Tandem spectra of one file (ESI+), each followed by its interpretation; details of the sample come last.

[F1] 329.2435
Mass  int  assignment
70.0652  100  C4H8N+
95.0855  18  C7H11+
96.0444  28  C5H6NO+
123.0805  10  C8H11O+
141.0911  7  C8H13O2+ (C9H20N2O2 lost)
152.0706  7  C8H10NO2+ (C9H23NO2 lost)
179.1069  4
180.1018  12  C10H14NO2+ (C7H19NO2 lost)
197.1174  6  C11H17O3+ (C6H16N2O lost)
222.1490  4
230.1543  4
248.1646  36  C15H22NO2+ (C2H11NO2 lost)
266.1751  93  C15H24NO3+ (C2H9NO lost)
267.1786  9
-> C17H33N2O4+; most likely C17H29NO4 as [M+NH4]+. No structure assigned. Observed at 3.1 min.

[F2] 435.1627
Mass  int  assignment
70.0653  8
81.0336  5  C5H5O+
82.0652  7
95.0492  6  C6H7O+
109.0649  100  C7H9O+
110.0271  10
127.0391  4  C6H7O3+
151.0729  5  C7H12NaO2+
152.0568  34
153.0911  49  C9H13O2+
195.0629  8  C8H12NaO4+
304.1408  9
391.1727  6  C19H28NaO7+ (CO2 lost)
435.1623  77  precursor
-> C20H28NaO9+; most likely C20H28O9 as [M+Na]+. No structure assigned. This ion alone may not settle the call. Observed at 3.0 min.

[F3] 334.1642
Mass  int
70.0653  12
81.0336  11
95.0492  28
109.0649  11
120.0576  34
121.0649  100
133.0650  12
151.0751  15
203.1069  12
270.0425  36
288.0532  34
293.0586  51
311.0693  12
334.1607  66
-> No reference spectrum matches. No confident formula. By mass alone: 121.0649 C8H9O+, 109.0649 C7H9O+, 95.0492 C6H7O+, 81.0336 C5H5O+, 70.0653 C4H8N+. Observed at 3.0 min.

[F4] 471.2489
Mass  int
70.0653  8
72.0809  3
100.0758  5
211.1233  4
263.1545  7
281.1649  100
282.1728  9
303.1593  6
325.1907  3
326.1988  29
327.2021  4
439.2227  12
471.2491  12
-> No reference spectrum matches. Formula candidates: C26H35N2O6+ (90% of fragment height). If C26H35N2O6+: fragment formulas: 439.2227 C25H31N2O5+, 303.1593 C18H23O4+, 281.1649 C18H21N2O+, 263.1545 C18H19N2+, 100.0758 C5H10NO+, 70.0653 C4H8N+. Mass differences fit CH4O to 439.2227. Observed at 3.0 min.

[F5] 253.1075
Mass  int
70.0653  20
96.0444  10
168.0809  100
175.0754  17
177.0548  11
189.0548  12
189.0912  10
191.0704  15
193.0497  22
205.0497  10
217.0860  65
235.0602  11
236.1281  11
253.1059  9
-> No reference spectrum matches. No confident formula. Mass differences fit 2 H2O to 217.0860. By mass alone: 96.0444 C5H6NO+, 70.0653 C4H8N+. Commonly read as 70.0653 (proline immonium), though other structures fit. Observed at 3.0 min.

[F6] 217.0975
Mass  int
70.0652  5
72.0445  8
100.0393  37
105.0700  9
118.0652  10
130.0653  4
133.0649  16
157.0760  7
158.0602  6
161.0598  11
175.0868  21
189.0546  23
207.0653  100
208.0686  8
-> Ion formula C12H13N2O2+; adduct and structure open. Some main peaks are unassigned, so the spectrum may be mixed. Observed at 3.0 min.

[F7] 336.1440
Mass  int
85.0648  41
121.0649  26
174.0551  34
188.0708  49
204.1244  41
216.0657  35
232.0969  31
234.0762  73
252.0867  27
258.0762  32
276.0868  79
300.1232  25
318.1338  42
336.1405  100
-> Reads as metal adduct ion. Observed at 3.1 min.

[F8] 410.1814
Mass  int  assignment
70.0653  16  C4H8N+
71.0493  15  C4H7O+
81.0336  18  C5H5O+
85.0284  17  C4H5O2+
95.0492  65  C6H7O+
112.0758  29  C6H10NO+
124.0758  15  C7H10NO+
127.0391  28  C6H7O3+
164.0707  17  C9H10NO2+
206.1178  14  C12H16NO2+
266.1024  22  C13H16NO5+ (C7H12O3 lost)
308.1494  100  C16H22NO5+ (C4H6O3 lost)
309.1479  21
410.1787  16  precursor
-> Tentative composition C20H28NO8+. Observed at 3.0 min.

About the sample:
Organism listed for the study: Alternaria
Mass spectrometer: Q Exactive
Run details: time: 3 weeks; method: C18 reverse phase, positive ESI, Q Exactive; extract: ethyl acetate; material: fungal culture extract
Title: Chemical and Genetic Fungal Diversity
Tags: LCMS, ALTERNARIA
